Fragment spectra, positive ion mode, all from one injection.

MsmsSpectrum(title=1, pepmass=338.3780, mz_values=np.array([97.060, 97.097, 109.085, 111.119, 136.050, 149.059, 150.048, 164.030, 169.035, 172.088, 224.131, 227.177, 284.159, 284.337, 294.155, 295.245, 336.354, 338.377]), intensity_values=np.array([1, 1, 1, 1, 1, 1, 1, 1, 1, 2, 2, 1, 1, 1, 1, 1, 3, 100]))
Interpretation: Best ion formula, uncertain: C23H48N+. This scan alone may not settle the call. Retention 7.5 min.

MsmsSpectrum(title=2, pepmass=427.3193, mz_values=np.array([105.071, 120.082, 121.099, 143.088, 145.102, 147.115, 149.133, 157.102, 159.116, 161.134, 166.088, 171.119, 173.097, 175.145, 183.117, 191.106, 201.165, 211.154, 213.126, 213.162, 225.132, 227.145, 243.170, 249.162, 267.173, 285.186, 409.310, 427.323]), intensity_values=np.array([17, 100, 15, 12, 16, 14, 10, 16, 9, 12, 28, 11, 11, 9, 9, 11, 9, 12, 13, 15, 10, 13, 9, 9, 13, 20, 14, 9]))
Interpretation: Mass differences fit H2O to 409.310. Fragments with one fitting formula: 161.134 C12H17+, 157.102 C12H13+, 149.133 C11H17+, 145.102 C11H13+, 105.071 C8H9+. Formula: undetermined. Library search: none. Retention 7.4 min.

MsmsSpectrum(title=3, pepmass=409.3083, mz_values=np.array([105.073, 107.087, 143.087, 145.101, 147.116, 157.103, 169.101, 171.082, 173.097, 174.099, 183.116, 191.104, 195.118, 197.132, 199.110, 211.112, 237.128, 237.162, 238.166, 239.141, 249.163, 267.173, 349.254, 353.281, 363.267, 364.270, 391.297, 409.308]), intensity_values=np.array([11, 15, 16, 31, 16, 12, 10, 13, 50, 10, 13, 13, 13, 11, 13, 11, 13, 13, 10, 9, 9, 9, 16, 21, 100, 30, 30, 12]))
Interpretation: Best ion formula, uncertain: C28H41O2+. This scan alone may not settle the call. (p = 0.63). Retention 7.1 min.
Assigned peaks: m/z 409.308 precursor | m/z 363.267 C26H35O+ | m/z 349.254 C25H33O+ | m/z 237.128 C17H17O+ | m/z 211.112 C15H15O+ | m/z 197.132 C15H17+ | m/z 195.118 C15H15+ | m/z 183.116 C14H15+ | m/z 173.097 C12H13O+ | m/z 171.082 C12H11O+ | m/z 169.101 C13H13+ | m/z 147.116 C11H15+ | m/z 145.101 C11H13+ | m/z 143.087 C11H11+ | m/z 107.087 C8H11+
Possible structures for C28H40O2 [M+H]+ (probability): 30% 25-hydroxyergosta-4,6,8(14),22-tetraen-3-one, CC(C=CC(C)C(C)(C)O)C1CCC2=C3C=CC4=CC(=O)CCC4(C)C3CCC21C | 70% other

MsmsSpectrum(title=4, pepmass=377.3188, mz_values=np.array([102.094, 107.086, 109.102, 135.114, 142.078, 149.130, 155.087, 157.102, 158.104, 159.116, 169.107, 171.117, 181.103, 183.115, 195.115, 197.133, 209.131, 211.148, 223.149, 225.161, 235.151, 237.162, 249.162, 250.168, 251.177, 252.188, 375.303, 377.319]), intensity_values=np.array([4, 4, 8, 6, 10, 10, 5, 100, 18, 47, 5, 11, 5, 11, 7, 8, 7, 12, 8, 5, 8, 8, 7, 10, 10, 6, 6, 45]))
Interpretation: Best ion formula, uncertain: C28H41+. (p = 0.75). Retention 7.2 min.
Assigned peaks: m/z 377.319 precursor | m/z 223.149 C17H19+ | m/z 211.148 C16H19+ | m/z 197.133 C15H17+ | m/z 171.117 C13H15+ | m/z 159.116 C12H15+ | m/z 157.102 C12H13+ | m/z 155.087 C12H11+ | m/z 142.078 C11H10+• | m/z 109.102 C8H13+ | m/z 107.086 C8H11+

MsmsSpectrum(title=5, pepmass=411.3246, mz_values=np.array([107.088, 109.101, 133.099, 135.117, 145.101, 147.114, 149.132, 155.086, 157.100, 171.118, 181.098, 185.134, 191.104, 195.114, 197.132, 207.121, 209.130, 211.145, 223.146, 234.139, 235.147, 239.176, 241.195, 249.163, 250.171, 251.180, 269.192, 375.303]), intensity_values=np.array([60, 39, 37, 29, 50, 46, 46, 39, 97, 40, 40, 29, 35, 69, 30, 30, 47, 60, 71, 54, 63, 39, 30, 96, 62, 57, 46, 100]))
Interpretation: Ion formula C28H43O2+; adduct and structure open. Retention 7.4 min.

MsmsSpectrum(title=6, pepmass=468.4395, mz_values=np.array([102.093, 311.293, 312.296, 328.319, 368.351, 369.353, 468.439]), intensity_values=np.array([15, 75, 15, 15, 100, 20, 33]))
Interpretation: Best ion formula, uncertain: C29H58NO3+. The call may need more than this one scan. Retention 7.2 min.

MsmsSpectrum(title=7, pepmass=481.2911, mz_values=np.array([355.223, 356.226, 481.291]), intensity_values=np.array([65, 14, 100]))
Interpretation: Best ion formula, uncertain: C28H42NaO5+. This scan alone may not settle the call. Retention 7.3 min.

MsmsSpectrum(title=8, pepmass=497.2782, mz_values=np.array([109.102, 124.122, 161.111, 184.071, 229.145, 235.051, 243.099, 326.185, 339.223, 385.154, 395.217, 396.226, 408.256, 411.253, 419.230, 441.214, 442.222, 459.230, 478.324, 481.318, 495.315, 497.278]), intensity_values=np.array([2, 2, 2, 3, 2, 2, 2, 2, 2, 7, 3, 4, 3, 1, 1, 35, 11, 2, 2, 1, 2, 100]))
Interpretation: Ion formula C28H43NaO4P+; adduct and structure open. This ion alone may not settle the call. Retention 7.1 min.

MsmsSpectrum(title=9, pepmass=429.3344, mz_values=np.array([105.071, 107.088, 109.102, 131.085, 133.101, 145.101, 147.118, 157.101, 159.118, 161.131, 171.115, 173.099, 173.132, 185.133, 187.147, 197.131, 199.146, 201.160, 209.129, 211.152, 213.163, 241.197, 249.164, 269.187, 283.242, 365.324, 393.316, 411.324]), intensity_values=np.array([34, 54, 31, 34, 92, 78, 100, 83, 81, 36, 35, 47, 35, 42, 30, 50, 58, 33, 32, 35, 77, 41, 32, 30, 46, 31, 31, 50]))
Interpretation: Ion C28H45O3+, likely [M+H]+ of C28H44O3; structure open. Retention 7.5 min.

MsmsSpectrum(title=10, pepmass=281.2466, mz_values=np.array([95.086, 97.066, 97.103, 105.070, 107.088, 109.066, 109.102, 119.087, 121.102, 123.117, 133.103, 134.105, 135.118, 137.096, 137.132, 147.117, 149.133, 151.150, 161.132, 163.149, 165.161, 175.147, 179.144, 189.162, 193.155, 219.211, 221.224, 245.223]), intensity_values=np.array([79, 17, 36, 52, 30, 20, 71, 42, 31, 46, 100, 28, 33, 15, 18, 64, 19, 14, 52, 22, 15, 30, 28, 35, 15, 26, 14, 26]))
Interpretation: Ion formula C18H33O2+; adduct and structure open. This ion alone may not settle the call. (p = 0.98). Retention 7.4 min.
Assigned peaks: m/z 219.211 C16H27+ | m/z 179.144 C12H19O+ | m/z 163.149 C12H19+ | m/z 149.133 C11H17+ | m/z 147.117 C11H15+ | m/z 137.132 C10H17+ | m/z 137.096 C9H13O+ | m/z 123.117 C9H15+ | m/z 121.102 C9H13+ | m/z 109.102 C8H13+ | m/z 105.070 C8H9+ | m/z 97.066 C6H9O+ | m/z 95.086 C7H11+

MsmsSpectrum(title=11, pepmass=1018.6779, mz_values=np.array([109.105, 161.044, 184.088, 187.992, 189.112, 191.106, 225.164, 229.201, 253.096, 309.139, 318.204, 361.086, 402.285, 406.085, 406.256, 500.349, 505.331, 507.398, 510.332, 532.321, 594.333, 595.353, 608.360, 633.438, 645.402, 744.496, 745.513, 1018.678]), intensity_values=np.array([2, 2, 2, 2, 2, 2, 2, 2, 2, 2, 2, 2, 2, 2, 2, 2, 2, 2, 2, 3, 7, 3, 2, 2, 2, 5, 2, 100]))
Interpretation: Likely Surfactin C, CC(C)CCCCCCCCCC1CC(O)=NC(CCC(=O)O)C(O)=NC(CC(C)C)C(O)=NC(CC(C)C)C(O)=NC(C(C)C)C(O)=NC(CC(=O)O)C(O)=NC(CC(C)C)C(O)=NC(CC(C)C)C(=O)O1 or a close isomer (C53H93N7O13, [M+H-H2O]+). (p = 0.90). Retention 7.6 min.
Assigned peaks: m/z 1018.678 precursor | m/z 594.333 C25H48N5O11+ | m/z 309.139 C22H17N2+ | m/z 225.164 C17H21+ | m/z 191.106 C12H15O2+ | m/z 189.112 C9H17O4+
Possible structures for C53H93N7O13 [M+H-H2O]+ (probability): 34% Surfactin C, CC(C)CCCCCCCCCC1CC(O)=NC(CCC(=O)O)C(O)=NC(CC(C)C)C(O)=NC(CC(C)C)C(O)=NC(C(C)C)C(O)=NC(CC(=O)O)C(O)=NC(CC(C)C)C(O)=NC(CC(C)C)C(=O)O1 | 66% other

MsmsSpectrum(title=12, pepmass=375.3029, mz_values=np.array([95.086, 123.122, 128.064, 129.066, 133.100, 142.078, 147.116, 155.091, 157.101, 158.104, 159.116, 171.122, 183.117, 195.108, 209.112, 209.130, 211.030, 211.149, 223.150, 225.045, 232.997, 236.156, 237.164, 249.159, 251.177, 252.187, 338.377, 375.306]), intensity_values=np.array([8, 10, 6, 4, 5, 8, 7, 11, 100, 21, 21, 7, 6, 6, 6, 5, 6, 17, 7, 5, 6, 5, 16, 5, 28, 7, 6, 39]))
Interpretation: Best ion formula, uncertain: C28H39+. This ion alone may not settle the call. (p = 0.68). Retention 7.6 min.
Assigned peaks: m/z 375.306 precursor | m/z 237.164 C18H21+ | m/z 211.149 C16H19+ | m/z 183.117 C14H15+ | m/z 159.116 C12H15+ | m/z 157.101 C12H13+ | m/z 147.116 C11H15+ | m/z 95.086 C7H11+

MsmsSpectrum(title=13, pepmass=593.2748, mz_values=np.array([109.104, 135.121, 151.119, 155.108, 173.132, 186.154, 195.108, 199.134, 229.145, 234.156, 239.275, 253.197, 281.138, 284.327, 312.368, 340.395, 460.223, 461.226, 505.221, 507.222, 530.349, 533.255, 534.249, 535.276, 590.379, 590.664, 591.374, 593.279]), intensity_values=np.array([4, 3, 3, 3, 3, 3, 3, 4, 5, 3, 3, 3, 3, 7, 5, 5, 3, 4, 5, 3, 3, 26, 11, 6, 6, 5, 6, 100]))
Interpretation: Mass differences fit C2H4O2 to 533.255. Fragments with one fitting formula: 173.132 C13H17+, 155.108 C9H15O2+. Formula: undetermined. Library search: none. Retention 7.6 min.

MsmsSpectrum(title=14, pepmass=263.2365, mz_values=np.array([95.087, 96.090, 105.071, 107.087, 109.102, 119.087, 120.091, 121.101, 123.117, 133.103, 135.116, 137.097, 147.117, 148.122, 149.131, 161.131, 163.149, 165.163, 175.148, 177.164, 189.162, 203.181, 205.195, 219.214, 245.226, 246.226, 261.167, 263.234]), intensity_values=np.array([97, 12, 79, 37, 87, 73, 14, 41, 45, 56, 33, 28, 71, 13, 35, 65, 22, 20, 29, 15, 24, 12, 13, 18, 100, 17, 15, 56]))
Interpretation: Mass differences fit H2O to 245.226. Fragments with one fitting formula: 163.149 C12H19+, 147.117 C11H15+, 137.097 C9H13O+, 135.116 C10H15+, 123.117 C9H15+, 121.101 C9H13+, 109.102 C8H13+, 105.071 C8H9+. Formula: undetermined. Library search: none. Retention 7.4 min.

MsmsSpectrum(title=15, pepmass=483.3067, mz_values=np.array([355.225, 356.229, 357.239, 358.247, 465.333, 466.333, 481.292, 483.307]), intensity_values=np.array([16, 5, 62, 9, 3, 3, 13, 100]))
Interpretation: Best ion formula, uncertain: C28H44NaO5+. (p = 0.66). Retention 7.4 min.
Assigned peaks: m/z 483.307 precursor | m/z 358.247 C21H35NaO3+• | m/z 357.239 C21H34NaO3+ | m/z 355.225 C21H32NaO3+
Possible structures for C28H44O5 [M+Na]+ (probability): 22% Chaxine D, CC(C)C(C)CCC(C)C1CCC2C(=CC(=O)OC3(C)CCC(O)CC3=O)C(=O)CCC21C | 78% other

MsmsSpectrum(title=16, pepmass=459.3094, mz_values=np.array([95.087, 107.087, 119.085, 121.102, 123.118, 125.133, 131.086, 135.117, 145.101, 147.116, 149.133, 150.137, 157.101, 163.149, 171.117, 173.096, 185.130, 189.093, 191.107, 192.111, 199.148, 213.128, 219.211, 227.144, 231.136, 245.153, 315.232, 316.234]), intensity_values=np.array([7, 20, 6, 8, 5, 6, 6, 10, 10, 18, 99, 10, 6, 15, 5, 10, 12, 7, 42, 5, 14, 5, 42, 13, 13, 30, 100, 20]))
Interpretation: Ion C28H43O5+, likely [M+H]+ of C28H42O5; structure open. (p = 0.85). Retention 7.3 min.
Assigned peaks: m/z 315.232 C21H31O2+ | m/z 245.153 C16H21O2+ | m/z 227.144 C16H19O+ | m/z 219.211 C16H27+ | m/z 213.128 C15H17O+ | m/z 199.148 C15H19+ | m/z 191.107 C12H15O2+ | m/z 173.096 C12H13O+ | m/z 171.117 C13H15+ | m/z 163.149 C12H19+ | m/z 157.101 C12H13+ | m/z 149.133 C11H17+ | m/z 145.101 C11H13+ | m/z 135.117 C10H15+ | m/z 131.086 C10H11+ | m/z 125.133 C9H17+ | m/z 123.118 C9H15+ | m/z 121.102 C9H13+ | m/z 119.085 C9H11+ | m/z 107.087 C8H11+ | m/z 95.087 C7H11+
Possible structures for C28H42O5 [M+H]+ (probability): 19% Chaxine B, CC(C)C(C)C=CC(C)C1CCC2C(=CC(=O)OC3(C)CCC(O)CC3=O)C(=O)CCC21C | 81% other

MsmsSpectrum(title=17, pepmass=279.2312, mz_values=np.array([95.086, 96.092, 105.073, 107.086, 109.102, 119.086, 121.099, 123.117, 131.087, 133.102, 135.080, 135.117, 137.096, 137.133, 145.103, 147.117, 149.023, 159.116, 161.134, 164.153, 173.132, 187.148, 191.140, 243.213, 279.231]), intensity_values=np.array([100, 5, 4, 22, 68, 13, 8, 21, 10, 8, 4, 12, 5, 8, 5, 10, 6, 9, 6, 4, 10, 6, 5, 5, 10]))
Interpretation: A weak lead: FA 18:3, C18H30O2, [M+H]+. (p = 0.52). Retention 7.0 min.
Assigned peaks: m/z 279.231 precursor | m/z 161.134 C12H17+ | m/z 147.117 C11H15+ | m/z 137.133 C10H17+ | m/z 137.096 C9H13O+ | m/z 135.117 C10H15+ | m/z 133.102 C10H13+ | m/z 123.117 C9H15+ | m/z 119.086 C9H11+ | m/z 109.102 C8H13+ | m/z 107.086 C8H11+ | m/z 95.086 C7H11+

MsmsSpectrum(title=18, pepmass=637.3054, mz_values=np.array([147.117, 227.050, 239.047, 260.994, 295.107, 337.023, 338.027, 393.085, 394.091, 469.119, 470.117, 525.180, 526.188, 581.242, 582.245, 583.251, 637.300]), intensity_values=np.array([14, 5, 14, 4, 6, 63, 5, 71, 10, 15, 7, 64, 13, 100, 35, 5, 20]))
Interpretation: Best ion formula, uncertain: C33H51O8P2+. (p = 0.58). Retention 7.5 min.
Assigned peaks: m/z 637.300 precursor | m/z 581.242 C29H43O8P2+ | m/z 526.188 C25H36O8P2+• | m/z 525.180 C25H35O8P2+ | m/z 469.119 C21H27O8P2+ | m/z 393.085 C15H23O8P2+ | m/z 337.023 C11H15O8P2+ | m/z 295.107 C8H25O7P2+ | m/z 239.047 C11H12O4P+ | m/z 147.117 C11H15+
Possible structures for C33H50O8P2 [M+H]+ (probability): 47% CC(C)(C)c1ccc(OP2(=O)OCC3(CO2)COP(=O)(Oc2ccc(C(C)(C)C)cc2C(C)(C)C)OC3)c(C(C)(C)C)c1 | 53% other

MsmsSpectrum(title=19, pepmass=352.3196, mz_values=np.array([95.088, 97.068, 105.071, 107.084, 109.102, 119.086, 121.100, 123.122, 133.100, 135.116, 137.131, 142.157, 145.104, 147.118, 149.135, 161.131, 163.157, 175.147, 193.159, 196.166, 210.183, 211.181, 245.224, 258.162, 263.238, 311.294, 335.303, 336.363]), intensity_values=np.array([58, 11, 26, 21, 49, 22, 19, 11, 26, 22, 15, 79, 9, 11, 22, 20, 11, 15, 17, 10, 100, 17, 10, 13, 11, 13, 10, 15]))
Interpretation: Best ion formula, uncertain: C22H42NO2+. This scan alone may not settle the call. Retention 7.0 min.

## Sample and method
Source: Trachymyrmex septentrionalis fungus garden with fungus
Acquired on: maXis
This injection: extract: dichloromethane-methanol 2:1; strain: JKS1884; method: C18 reverse phase, ESI positive, maXis Q-TOF; material: fungus garden
Data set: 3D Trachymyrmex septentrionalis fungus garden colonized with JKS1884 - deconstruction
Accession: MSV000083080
